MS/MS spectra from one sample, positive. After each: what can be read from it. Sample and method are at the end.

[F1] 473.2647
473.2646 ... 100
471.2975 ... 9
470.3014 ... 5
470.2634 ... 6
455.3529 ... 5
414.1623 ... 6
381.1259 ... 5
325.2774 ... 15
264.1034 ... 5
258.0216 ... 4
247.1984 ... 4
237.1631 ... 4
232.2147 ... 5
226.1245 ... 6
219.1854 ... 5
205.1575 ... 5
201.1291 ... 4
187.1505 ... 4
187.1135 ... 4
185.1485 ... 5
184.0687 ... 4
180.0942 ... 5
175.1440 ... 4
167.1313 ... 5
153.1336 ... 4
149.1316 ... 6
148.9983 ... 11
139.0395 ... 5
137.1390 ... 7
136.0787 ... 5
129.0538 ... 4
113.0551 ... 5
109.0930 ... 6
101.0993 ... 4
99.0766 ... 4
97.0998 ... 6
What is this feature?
Best ion formula, uncertain: C26H37N2O6+. RT = 514 s

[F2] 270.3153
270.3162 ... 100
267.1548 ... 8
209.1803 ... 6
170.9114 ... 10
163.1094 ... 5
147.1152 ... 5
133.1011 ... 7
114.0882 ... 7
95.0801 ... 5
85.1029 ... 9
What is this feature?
Best ion formula, uncertain: C18H40N+. RT = 517 s

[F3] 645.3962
645.3980 ... 100 precursor
643.4127 ... 14
642.4174 ... 9
628.4065 ... 5
627.4303 ... 4
624.3922 ... 4
609.3810 ... 4
590.7795 ... 4
582.2542 ... 5
567.2758 ... 6
559.3730 ... 4
536.6753 ... 5
493.2861 ... 5
471.3444 ... 5
470.3659 ... 20
469.3641 ... 56 C29H50NaO3+ loss of C6H8O6
469.2943 ... 5 C27H42NaO5+ loss of C8H16O4
373.3604 ... 5
363.2323 ... 5
351.2383 ... 5 C17H35O7+
335.1818 ... 6 C17H28NaO5+
315.2255 ... 5
310.1904 ... 5
302.2219 ... 5
283.1960 ... 4
279.2269 ... 7
275.2068 ... 4
269.9255 ... 6
222.1185 ... 4
221.1291 ... 6
221.0806 ... 5 C12H13O4+
211.0274 ... 4
177.1573 ... 4
177.1285 ... 4
171.0909 ... 4
121.1016 ... 5 C9H13+
Annotation?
Best ion formula, uncertain: C35H58NaO9+. RT = 522 s

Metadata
Source: Mus musculus
Acquired on: maXis
Preparation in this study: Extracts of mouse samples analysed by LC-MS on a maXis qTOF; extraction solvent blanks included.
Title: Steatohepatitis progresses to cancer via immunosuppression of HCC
Keywords: HCC, NAFLD, NASH
